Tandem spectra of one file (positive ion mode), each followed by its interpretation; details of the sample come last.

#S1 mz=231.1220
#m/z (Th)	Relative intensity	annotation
99.044	1000	C5H7O2+
125.096	918
135.080	845
111.080	834	C7H11O+
139.039	820
195.102	810	C11H15O3+ (loss of 2 H2O)
109.065	728	C7H9O+
153.091	718	C9H13O2+ (loss of C2H6O3)
107.086	580	C8H11+
179.107	570
95.049	557	C6H7O+
197.081	540	C10H13O4+ (loss of CH6O)
93.070	458	C7H9+
151.075	431	C9H11O2+ (loss of C2H8O3)
155.070	430	C8H11O3+ (loss of C3H8O2)
169.086	411	C9H13O3+ (loss of C2H6O2)
167.107	354	C10H15O2+ (loss of CH2O2 + H2O)
149.096	347
179.070	334	C10H11O3+ (loss of CH8O2)
127.075	326	C7H11O2+
171.101	295	C9H15O3+ (loss of C2H4O2)
97.101	283	C7H13+
81.070	279	C6H9+
87.044	279	C4H7O2+
195.065	276
151.112	276	C10H15O+ (loss of CH4O4)
177.091	269	C11H13O2+ (loss of 3 H2O)
137.060	269	C8H9O2+ (loss of C3H10O3)
146.997	264
95.085	253	C7H11+
141.054	232	C7H9O3+ (loss of C4H10O2)
83.049	210	C5H7O+
69.034	204	C4H5O+
197.117	203
97.065	195	C6H9O+
139.076	195	C8H11O2+ (loss of C3H8O3)
Identity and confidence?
C11H19O5+; most likely C11H18O5 as [M+H]+. No structure assigned. This scan alone may not settle the call. Confidence 0.71. Observed at 76 s.

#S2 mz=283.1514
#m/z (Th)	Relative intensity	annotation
283.151	1000	C13H24NaO5+ (precursor)
223.095	64	C10H16NaO4+ (loss of C3H8O)
265.141	38	C13H22NaO4+ (loss of H2O)
99.044	22	C5H7O2+
225.110	21	C10H18NaO4+ (loss of C3H6O)
183.100	21	C8H16NaO3+
265.105	18
95.049	13	C6H7O+
109.065	12	C7H9O+
224.097	11
266.143	11
123.080	9
139.075	9	C8H11O2+
125.060	8	C7H9O2+
89.059	5	C4H9O2+
247.133	5
133.086	5
135.081	5
215.059	5
What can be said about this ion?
C13H24NaO5+; most likely C13H24O5 as [M+Na]+. No structure assigned. Confidence 0.78. Observed at 73 s.

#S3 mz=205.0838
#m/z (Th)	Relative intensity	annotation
169.086	1000	C9H13O3+ (loss of CHNa)
147.042	847	C7H8NaO2+ (loss of C3H6O)
205.084	757	C10H14NaO3+ (precursor)
151.075	729	C9H11O2+ (loss of CH3NaO)
141.091	314	C8H13O2+ (loss of C2HNaO)
133.065	233	C9H9O+ (loss of CH5NaO2)
123.080	232
170.089	168
93.070	145	C7H9+
97.065	133	C6H9O+
81.070	126	C6H9+
125.059	111	C7H9O2+ (loss of C3H5NaO)
109.065	110	C7H9O+ (loss of C3H5NaO2)
99.044	108	C5H7O2+
95.086	105	C7H11+
127.075	103	C7H11O2+ (loss of C3H3NaO)
111.081	99	C7H11O+ (loss of C3H3NaO2)
187.096	98
152.079	94
137.060	89	C8H9O2+ (loss of C2H5NaO)
107.086	86	C8H11+ (loss of C2H3NaO3)
105.070	81	C8H9+
171.102	79
153.091	72	C9H13O2+ (loss of CHNaO)
135.080	64
110.060	61
99.080	56	C6H11O+
83.049	55	C5H7O+
148.045	55
177.091	49
56.965	47
71.049	44	C4H7O+
125.096	44
117.039	43
79.054	43	C6H7+
145.065	41	C10H9O+ (loss of H5NaO2)
Identity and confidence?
Tentative composition C10H14NaO3+. This scan alone may not settle the call. Confidence 0.85. Observed at 71 s.

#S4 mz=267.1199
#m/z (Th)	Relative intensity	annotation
267.120	1000	C12H20NaO5+ (precursor)
245.011	107
209.079	50	C9H14NaO4+ (loss of C3H6O)
99.044	19	C5H7O2+
209.117	17	C12H17O3+ (loss of H3NaO2)
109.065	16	C7H9O+
249.111	15	C12H18NaO4+ (loss of H2O)
59.050	15	C3H7O+
123.080	14
249.149	14
125.060	11	C7H9O2+
149.096	11
107.085	10	C8H11+
167.106	9	C10H15O2+
71.049	9	C4H7O+
189.127	9
263.021	9
209.012	9
121.101	9
81.070	9	C6H9+
99.080	8	C6H11O+
119.086	8	C9H11+
139.075	5	C8H11O2+
227.000	5
207.101	5	C12H15O3+ (loss of H5NaO2)
101.060	5	C5H9O2+
231.137	5
161.096	5	C11H13O+
93.070	5	C7H9+
95.085	5	C7H11+
What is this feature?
C12H20NaO5+; most likely C12H20O5 as [M+Na]+. No structure assigned. This scan alone may not settle the call. Confidence 0.90. Observed at 72 s.

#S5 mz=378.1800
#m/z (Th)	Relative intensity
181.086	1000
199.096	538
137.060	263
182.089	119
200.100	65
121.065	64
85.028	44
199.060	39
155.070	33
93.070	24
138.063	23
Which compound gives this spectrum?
No confident formula. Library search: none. Observed at 75 s.

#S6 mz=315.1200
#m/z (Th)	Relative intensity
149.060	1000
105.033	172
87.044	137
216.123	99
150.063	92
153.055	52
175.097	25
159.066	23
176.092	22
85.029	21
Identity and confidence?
By mass alone: 87.044 C4H7O2+. Candidate ion formulas, none certain: C13H19N2O7+ 0.13. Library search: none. Observed at 74 s.

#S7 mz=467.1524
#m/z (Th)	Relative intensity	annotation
467.152	1000	C20H28NaO11+ (precursor)
155.070	314	C8H11O3+
139.039	102	C7H7O3+
253.105	91	C11H18NaO5+
123.044	89	C7H7O2+
305.098	89	C14H18NaO6+
304.091	87	C14H17NaO6+•
140.068	68
291.086	66	C15H15O6+
185.042	41	C6H10NaO5+
156.074	34
225.109	32	C10H18NaO4+
267.120	32	C12H20NaO5+
85.028	30	C4H5O2+
73.028	26	C3H5O2+
251.091	21	C13H15O5+
165.054	21	C9H9O3+
256.038	19
209.049	18
205.084	17	C10H14NaO3+
108.020	17
244.196	16
69.920	16
66.067	13
Best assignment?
Tentative composition C20H28NaO11+. This scan alone may not settle the call. Confidence 0.72. Observed at 76 s.
Candidates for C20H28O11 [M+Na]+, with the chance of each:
  C=CC1C(OC2OC(CO)C(O)C(O)C2O)OC=C(C(=O)OC)C1C=CCC(=O)OC 0.13
  other 0.87

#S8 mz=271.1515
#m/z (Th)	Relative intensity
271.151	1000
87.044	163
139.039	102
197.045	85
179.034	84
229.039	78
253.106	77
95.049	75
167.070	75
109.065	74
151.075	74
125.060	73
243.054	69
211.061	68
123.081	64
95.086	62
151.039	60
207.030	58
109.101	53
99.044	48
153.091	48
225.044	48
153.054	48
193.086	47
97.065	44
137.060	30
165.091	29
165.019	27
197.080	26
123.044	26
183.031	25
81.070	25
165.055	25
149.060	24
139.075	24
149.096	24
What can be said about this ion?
Tentative composition C12H24NaO5+. This spectrum alone may not be enough to confirm it. Observed at 71 s.

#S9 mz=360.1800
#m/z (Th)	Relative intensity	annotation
163.075	1000	C10H11O2+
105.033	347	C7H5O+
129.018	240	C5H5O4+
137.060	225	C8H9O2+
199.060	141	C9H11O5+
140.047	128	C7H8O3+•
155.070	124	C8H11O3+
185.081	122	C9H13O4+
102.091	101
164.079	99
123.044	83	C7H7O2+
149.060	78	C9H9O2+
85.029	51	C4H5O2+
106.037	37
181.049	34
165.091	31
109.064	30
99.045	29
95.049	27
81.070	25
81.034	24
194.187	23
223.145	21
Which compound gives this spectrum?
C20H26NO5+; most likely C20H22O5 as [M+NH4]+. No structure assigned. Class: Benzene and substituted derivatives. Confidence 0.90. Observed at 75 s.
Candidates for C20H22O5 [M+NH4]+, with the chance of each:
  Di(propylene glycol) dibenzoate, CC(COCC(C)OC(=O)c1ccccc1)OC(=O)c1ccccc1 0.30
  2-(2-benzoyloxypropoxy)propyl benzoate, CC(COC(=O)c1ccccc1)OCC(C)OC(=O)c1ccccc1 0.14
  3-(3-benzoyloxypropoxy)propyl benzoate, O=C(OCCCOCCCOC(=O)c1ccccc1)c1ccccc1 0.08
  2-(1-benzoyloxypropan-2-yloxy)propyl benzoate, CC(COC(=O)c1ccccc1)OC(C)COC(=O)c1ccccc1 0.07
  other 0.41

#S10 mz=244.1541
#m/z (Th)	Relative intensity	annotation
155.070	1000	C8H11O3+ (loss of C4H11NO)
140.047	686	C7H8O3+•
181.050	562
95.049	448	C6H7O+
99.044	420	C5H7O2+
109.065	412	C7H9O+
149.096	402
107.086	288	C8H11+
193.050	286
151.075	280	C9H11O2+ (loss of C3H11NO2)
123.080	268
167.106	256	C10H15O2+ (loss of C2H7NO2)
207.066	244
137.060	241
165.055	224
123.044	222	C7H7O2+
81.070	221	C6H9+
95.085	205	C7H11+
97.065	183	C6H9O+
225.076	183
215.060	179
165.091	165	C10H13O2+ (loss of C2H9NO2)
121.101	161
125.060	154	C7H9O2+
71.049	151	C4H7O+
111.080	149	C7H11O+
153.091	147	C9H13O2+ (loss of C3H9NO2)
93.070	147	C7H9+
83.049	146	C5H7O+
139.075	142	C8H11O2+
125.096	136
147.080	136	C10H11O+ (loss of C2H11NO3)
209.117	136	C12H17O3+ (loss of H2O + NH3)
207.138	130
207.103	129
85.028	125	C4H5O2+
Best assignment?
C12H22NO4+; most likely C12H18O4 as [M+NH4]+. No structure assigned. Confidence 0.79. Observed at 75 s.

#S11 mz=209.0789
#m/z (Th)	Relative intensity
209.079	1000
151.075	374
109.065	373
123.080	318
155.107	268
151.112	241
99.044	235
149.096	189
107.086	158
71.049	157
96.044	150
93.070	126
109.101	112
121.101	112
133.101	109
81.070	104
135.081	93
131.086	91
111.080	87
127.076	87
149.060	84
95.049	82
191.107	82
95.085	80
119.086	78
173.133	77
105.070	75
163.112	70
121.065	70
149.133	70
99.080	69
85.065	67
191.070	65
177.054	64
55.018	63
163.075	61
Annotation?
By mass alone: 127.076 C7H11O2+, 109.101 C8H13+, 109.065 C7H9O+, 107.086 C8H11+, 99.080 C6H11O+, 99.044 C5H7O2+, 95.085 C7H11+, 93.070 C7H9+, 85.065 C5H9O+, 81.070 C6H9+, 71.049 C4H7O+, 55.018 C3H3O+. No confident formula. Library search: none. Observed at 71 s.

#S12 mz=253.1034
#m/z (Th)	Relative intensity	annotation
253.104	1000	C11H18NaO5+ (precursor)
193.084	494	C9H14NaO3+ (loss of C2H4O2)
139.039	86	C7H7O3+
229.038	66
194.087	57
87.044	29	C4H7O2+
95.049	27	C6H7O+
227.023	21
99.044	20	C5H7O2+
83.049	20
109.065	19
71.049	19
235.095	18
185.048	18
123.044	18
247.048	17
146.996	17
203.059	16
123.080	15
107.086	14
147.080	14
95.085	14
93.070	13
149.096	13
230.042	12
128.986	12
73.029	12
81.070	12
175.111	10
183.031	10
Annotation?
C11H18NaO5+; most likely C11H18O5 as [M+Na]+. No structure assigned. This scan alone may not settle the call. Confidence 0.75. Observed at 73 s.

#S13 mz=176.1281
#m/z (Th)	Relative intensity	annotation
141.091	1000	C8H13O2+ (loss of H2O + NH3)
123.080	318
97.065	178	C6H9O+ (loss of C2H9NO2)
81.070	166	C6H9+ (loss of C2H9NO3)
95.086	165	C7H11+ (loss of CH7NO3)
149.096	110
142.094	89
131.085	78
85.028	45	C4H5O2+ (loss of C4H13NO)
107.085	42
128.951	37
105.070	33
121.101	33
146.962	32
124.084	31
125.003	30
133.101	29
135.081	29
159.101	28
93.070	27
98.068	24
159.080	23
56.965	22
Identity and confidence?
C8H18NO3+; most likely C8H14O3 as [M+NH4]+. No structure assigned. Confidence 0.89. Observed at 74 s.

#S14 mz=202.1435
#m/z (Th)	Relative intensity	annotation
97.065	1000	C6H9O+
123.080	667
125.060	652	C7H9O2+ (loss of C3H11NO)
95.086	516	C7H11+
95.049	473	C6H7O+
109.065	439	C7H9O+ (loss of C3H11NO2)
168.036	435
143.071	422	C7H11O3+ (loss of C3H9N)
81.070	420	C6H9+
165.091	402
111.081	349	C7H11O+ (loss of C3H9NO2)
83.049	340	C5H7O+
155.106	306	C9H15O2+ (loss of CH5NO)
99.044	297	C5H7O2+
137.096	295	C9H13O+ (loss of CH7NO2)
109.101	284	C8H13+ (loss of C2H7NO3)
127.075	275	C7H11O2+ (loss of C3H9NO)
141.091	252	C8H13O2+ (loss of C2H7NO)
119.086	251	C9H11+ (loss of CH9NO3)
137.060	241
71.049	235	C4H7O+
93.070	229	C7H9+
151.034	208
183.103	201
139.075	196	C8H11O2+ (loss of C2H9NO)
159.031	195
67.054	185	C5H7+
69.070	179	C5H9+
99.081	177	C6H11O+
107.085	173	C8H11+ (loss of C2H9NO3)
113.059	155	C6H9O2+ (loss of C4H11NO)
85.065	152	C5H9O+
167.107	145	C10H15O2+ (loss of H2O + NH3)
147.081	141
79.054	141	C6H7+
115.075	124	C6H11O2+ (loss of C4H9NO)
What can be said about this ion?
C10H20NO3+; most likely C10H16O3 as [M+NH4]+. No structure assigned. Confidence 0.79. Observed at 72 s.

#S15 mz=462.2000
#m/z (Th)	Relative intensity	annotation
129.055	1000	C6H9O3+
167.070	436	C9H11O3+
133.065	335	C9H9O+
265.107	314	C14H17O5+
235.097	283	C13H15O4+
81.034	271	C5H5O+
205.086	252	C12H13O3+
99.044	233	C5H7O2+
69.034	215	C4H5O+
187.076	116	C12H11O2+
247.096	111	C14H15O4+
173.060	96	C11H9O2+
85.028	88	C4H5O2+
283.118	86	C14H19O6+
219.101	62	C13H15O3+
221.078	39
168.073	37
266.110	34
265.138	32
97.028	29
127.039	29
159.080	28
130.058	27
145.049	26
140.068	25
236.100	22
180.086	22
233.080	22
161.059	21
203.069	21
251.088	21
Which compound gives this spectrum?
C20H32NO11+; most likely C20H28O11 as [M+NH4]+. No structure assigned. Confidence 0.81. Observed at 74 s.

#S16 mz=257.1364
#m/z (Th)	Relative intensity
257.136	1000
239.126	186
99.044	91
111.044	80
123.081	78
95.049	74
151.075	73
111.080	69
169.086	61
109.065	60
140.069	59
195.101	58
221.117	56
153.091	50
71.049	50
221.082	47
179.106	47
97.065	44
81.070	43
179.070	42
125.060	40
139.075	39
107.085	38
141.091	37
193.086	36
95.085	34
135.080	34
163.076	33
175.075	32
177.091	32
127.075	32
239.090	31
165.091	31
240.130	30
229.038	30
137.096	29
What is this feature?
Precursor loses H2O to 239.126. By mass alone: 127.075 C7H11O2+, 107.085 C8H11+, 99.044 C5H7O2+, 97.065 C6H9O+, 95.085 C7H11+, 81.070 C6H9+, 71.049 C4H7O+. No confident formula. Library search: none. Observed at 74 s.

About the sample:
Sample origin: Homo sapiens
Mass spectrometer: Q Exactive
Study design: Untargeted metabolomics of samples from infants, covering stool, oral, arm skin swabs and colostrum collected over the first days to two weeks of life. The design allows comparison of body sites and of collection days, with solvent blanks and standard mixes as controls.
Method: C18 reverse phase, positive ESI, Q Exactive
Time: day 7
Material: oral cavity swab
Extract: ethanol-water (9:1)
Repository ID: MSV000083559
